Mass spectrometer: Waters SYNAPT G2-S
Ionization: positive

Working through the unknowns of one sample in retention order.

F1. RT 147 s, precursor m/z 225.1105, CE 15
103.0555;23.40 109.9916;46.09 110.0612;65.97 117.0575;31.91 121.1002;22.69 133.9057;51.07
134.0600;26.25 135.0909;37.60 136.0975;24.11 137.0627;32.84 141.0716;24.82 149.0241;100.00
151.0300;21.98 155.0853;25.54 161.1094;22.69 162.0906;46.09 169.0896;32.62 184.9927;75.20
Unknown.

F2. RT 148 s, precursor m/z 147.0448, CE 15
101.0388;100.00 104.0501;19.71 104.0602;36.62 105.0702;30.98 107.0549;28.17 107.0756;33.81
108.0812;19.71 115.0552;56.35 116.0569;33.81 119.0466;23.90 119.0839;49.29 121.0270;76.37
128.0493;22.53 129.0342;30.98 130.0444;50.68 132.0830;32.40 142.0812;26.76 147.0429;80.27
Composition C9H7O2+; not identified further. A better scan would help confirm this. Much of the strong signal is not assigned to this ion.

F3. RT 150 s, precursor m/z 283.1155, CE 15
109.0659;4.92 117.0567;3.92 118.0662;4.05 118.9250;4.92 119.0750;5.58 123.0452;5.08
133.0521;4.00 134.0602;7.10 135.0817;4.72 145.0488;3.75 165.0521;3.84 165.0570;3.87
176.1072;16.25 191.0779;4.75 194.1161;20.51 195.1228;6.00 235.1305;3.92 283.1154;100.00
Small ions: 118.0662 C8H8N+, 109.0659 C7H9O+.

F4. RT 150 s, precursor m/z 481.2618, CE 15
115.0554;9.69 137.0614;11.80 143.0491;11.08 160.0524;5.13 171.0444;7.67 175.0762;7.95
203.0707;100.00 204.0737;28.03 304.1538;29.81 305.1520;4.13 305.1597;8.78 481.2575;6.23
[M+Na]+ of C20H42O11; a weak lead is decaethylene glycol, OCCOCCOCCOCCOCCOCCOCCOCCOCCOCCO or something close to it. Another ion of the same compound would help confirm this. Estimated probability 0.69.
Peaks: m/z 115.0554 C9H7+; m/z 143.0491 C10H7O+; m/z 171.0444 C11H7O2+; m/z 175.0762 C11H11O2+; m/z 203.0707 C12H11O3+; m/z 481.2575 precursor

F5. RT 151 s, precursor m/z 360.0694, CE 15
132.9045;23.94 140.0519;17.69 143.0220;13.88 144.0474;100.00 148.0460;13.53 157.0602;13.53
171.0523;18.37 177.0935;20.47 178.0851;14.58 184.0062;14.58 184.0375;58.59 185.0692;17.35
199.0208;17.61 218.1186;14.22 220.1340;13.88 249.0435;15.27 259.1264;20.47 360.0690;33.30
Precursor loses C6H8O6 to 184.0375.

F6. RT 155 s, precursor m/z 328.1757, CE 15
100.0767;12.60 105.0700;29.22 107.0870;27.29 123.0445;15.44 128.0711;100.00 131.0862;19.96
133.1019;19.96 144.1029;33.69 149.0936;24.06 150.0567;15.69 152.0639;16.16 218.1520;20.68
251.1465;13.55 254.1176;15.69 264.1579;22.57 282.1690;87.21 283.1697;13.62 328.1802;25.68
Best ion formula, uncertain: C16H26NO6+. A better scan would help confirm this. Estimated probability 0.71.
Peaks: m/z 100.0767 C5H10NO+; m/z 105.0700 C8H9+; m/z 107.0870 C8H11+; m/z 123.0445 C7H7O2+; m/z 128.0711 C6H10NO2+; m/z 131.0862 C10H11+; m/z 133.1019 C10H13+; m/z 144.1029 C7H14NO2+; m/z 264.1579 C15H22NO3+; m/z 282.1690 C15H24NO4+

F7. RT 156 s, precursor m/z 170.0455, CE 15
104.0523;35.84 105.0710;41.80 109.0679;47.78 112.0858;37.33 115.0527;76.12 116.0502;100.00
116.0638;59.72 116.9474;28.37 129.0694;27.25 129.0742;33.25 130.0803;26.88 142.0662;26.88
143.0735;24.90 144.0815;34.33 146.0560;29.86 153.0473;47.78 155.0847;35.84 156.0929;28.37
Best ion formula, uncertain: C7H8NO4+. A better scan would help confirm this. Much of the strong signal is not assigned to this ion.

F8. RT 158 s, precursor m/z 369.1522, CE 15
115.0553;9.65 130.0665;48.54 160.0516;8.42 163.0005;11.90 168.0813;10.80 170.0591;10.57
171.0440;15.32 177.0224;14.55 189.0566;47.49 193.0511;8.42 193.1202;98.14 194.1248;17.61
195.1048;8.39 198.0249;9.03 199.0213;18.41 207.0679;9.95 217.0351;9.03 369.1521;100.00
Best ion formula, uncertain: C16H26NaO8+. A better scan would help confirm this.

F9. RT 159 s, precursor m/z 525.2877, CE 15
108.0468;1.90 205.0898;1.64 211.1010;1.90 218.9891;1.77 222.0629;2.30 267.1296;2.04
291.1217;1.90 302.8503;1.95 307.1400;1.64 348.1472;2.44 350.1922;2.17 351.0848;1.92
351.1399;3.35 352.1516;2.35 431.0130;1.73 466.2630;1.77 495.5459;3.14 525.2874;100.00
Best ion formula, uncertain: C22H46NaO12+. Another ion of the same compound would help confirm this.

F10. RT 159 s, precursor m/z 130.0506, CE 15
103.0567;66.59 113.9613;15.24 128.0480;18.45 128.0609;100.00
Best ion formula, uncertain: C5H8NO3+. A better scan would help confirm this.

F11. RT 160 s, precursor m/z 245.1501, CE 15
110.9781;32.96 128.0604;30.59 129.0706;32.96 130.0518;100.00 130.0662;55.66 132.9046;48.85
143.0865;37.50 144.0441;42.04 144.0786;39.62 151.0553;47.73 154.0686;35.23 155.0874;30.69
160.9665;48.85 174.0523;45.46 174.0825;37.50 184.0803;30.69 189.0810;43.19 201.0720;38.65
Best ion formula, uncertain: C11H21N2O4+. Another ion of the same compound would help confirm this. Much of the strong signal is not assigned to this ion.

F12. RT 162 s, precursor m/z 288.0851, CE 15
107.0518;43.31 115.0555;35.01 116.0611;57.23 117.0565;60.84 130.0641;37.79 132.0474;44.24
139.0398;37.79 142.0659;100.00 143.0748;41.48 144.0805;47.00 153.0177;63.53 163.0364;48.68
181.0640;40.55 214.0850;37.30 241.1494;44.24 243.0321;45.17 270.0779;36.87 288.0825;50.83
Precursor loses C2H2O3 to 214.0850. Small ions: 142.0659 C10H8N+, 115.0555 C9H7+.

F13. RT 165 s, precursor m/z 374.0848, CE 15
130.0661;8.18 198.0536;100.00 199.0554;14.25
Precursor loses C6H8O6 to 198.0536. Small ions: 130.0661 C9H8N+.

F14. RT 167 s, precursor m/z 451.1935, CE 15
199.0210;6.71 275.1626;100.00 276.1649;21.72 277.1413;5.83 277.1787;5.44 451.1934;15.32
C21H32NaO9+; most likely C21H32O9 as [M+Na]+. No structure assigned. Estimated probability 0.86.
Peaks: m/z 199.0210 C6H8NaO6+; m/z 275.1626 C15H24NaO3+; m/z 451.1934 precursor

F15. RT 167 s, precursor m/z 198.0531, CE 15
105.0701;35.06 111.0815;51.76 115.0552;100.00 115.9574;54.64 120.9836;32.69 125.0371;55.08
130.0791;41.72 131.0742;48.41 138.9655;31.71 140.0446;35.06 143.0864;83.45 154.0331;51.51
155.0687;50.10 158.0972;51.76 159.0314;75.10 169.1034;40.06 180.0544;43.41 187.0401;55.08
Composition C10H9NNaO2+; not identified further. Another ion of the same compound would help confirm this. Much of the strong signal is not assigned to this ion.

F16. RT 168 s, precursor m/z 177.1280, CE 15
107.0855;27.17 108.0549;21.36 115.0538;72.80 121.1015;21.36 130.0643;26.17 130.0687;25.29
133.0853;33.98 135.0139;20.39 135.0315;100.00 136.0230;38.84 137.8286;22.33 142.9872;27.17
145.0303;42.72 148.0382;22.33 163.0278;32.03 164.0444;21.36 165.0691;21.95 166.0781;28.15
Best ion formula, uncertain: C12H17O+. May be an in-source fragment. Much of the strong signal is not assigned to this ion.

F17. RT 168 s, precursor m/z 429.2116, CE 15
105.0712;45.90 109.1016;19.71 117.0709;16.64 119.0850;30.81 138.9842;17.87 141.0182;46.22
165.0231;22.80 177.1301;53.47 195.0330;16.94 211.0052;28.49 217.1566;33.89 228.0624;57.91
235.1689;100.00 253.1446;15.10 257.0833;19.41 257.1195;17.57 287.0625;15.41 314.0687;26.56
Best ion formula, uncertain: C21H33O9+.

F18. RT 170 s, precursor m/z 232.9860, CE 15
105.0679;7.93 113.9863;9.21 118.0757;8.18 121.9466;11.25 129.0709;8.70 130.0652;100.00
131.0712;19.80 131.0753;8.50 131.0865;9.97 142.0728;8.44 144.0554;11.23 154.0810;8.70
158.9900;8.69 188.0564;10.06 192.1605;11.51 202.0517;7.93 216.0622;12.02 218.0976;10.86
Unknown.

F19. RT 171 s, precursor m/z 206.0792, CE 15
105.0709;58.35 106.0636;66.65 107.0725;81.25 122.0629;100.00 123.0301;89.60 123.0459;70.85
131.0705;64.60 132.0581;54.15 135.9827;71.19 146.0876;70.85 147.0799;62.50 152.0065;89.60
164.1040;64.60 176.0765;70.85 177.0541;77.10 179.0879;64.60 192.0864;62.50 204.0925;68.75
Best ion formula, uncertain: C11H12NO3+. The call may need more than this one scan. Much of the strong signal is not assigned to this ion.

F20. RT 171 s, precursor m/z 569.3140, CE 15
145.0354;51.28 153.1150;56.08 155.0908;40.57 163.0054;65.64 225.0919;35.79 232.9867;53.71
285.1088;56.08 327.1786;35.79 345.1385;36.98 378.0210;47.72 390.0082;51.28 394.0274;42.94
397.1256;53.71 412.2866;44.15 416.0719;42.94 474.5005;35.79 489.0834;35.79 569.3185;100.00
Best ion formula, uncertain: C24H50NaO13+. Another ion of the same compound would help confirm this. Much of the strong signal is not assigned to this ion.

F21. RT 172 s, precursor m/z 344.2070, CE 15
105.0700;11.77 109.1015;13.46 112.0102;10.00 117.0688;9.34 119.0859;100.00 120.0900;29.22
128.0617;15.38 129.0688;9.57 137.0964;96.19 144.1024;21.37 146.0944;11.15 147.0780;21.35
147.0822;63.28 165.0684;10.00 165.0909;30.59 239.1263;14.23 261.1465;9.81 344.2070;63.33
Tentatively the lipid CAR 10:2;O2 (C17H29NO6, [M+H]+). A better scan would help confirm this. Estimated probability 0.57.
Peaks: m/z 105.0700 C8H9+; m/z 109.1015 C8H13+; m/z 117.0688 C9H9+; m/z 119.0859 C9H11+; m/z 129.0688 C10H9+; m/z 137.0964 C9H13O+; m/z 144.1024 C7H14NO2+; m/z 165.0909 C10H13O2+; m/z 239.1263 C13H19O4+; m/z 261.1465 C16H21O3+; m/z 344.2070 precursor

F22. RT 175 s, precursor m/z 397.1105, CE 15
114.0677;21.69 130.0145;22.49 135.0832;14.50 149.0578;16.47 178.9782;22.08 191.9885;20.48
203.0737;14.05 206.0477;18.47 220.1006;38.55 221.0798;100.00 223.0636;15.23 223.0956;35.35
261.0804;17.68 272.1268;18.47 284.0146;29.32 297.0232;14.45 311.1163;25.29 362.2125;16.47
Precursor loses C6H8O6 to 221.0798.

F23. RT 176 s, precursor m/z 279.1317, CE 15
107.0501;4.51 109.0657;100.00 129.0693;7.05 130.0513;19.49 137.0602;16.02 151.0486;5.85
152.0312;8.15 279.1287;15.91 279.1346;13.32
C12H20N2NaO4+; most likely C12H20N2O4 as [M+Na]+. No structure assigned. Likely class: Carboxylic acids and derivatives. A better scan would help confirm this. Estimated probability 0.90.
Ranked candidates for C12H20N2O4 [M+Na]+: C=CCCCCC(=O)NC(CCC(N)=O)C(=O)O (in silico): 12%; N(2)-[(2E)-3-methylhex-2-enoyl]-glutamine, CCCC(C)=CC(=O)NC(CCC(N)=O)C(=O)O: 4%; something else: 84%
Peaks: m/z 107.0501 C7H7O+; m/z 109.0657 C7H9O+; m/z 129.0693 C10H9+; m/z 130.0513 C5H8NO3+; m/z 137.0602 C8H9O2+; m/z 151.0486 C5H8N2NaO2+; m/z 152.0312 C5H7NNaO3+; m/z 279.1287 precursor; m/z 279.1346 precursor

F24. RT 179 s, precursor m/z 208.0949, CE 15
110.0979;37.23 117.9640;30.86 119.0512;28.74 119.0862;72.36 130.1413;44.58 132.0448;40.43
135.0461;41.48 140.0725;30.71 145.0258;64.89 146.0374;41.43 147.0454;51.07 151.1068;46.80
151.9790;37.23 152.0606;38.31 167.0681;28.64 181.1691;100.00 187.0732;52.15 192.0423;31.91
Best ion formula, uncertain: C11H14NO3+. The call may need more than this one scan. Much of the strong signal is not assigned to this ion.

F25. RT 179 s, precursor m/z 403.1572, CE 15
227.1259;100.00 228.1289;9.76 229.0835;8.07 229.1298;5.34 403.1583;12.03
C16H28NaO10+; most likely C16H28O10 as [M+Na]+. No structure assigned. Estimated probability 0.76.
Peaks: m/z 227.1259 C10H20NaO4+; m/z 403.1583 precursor
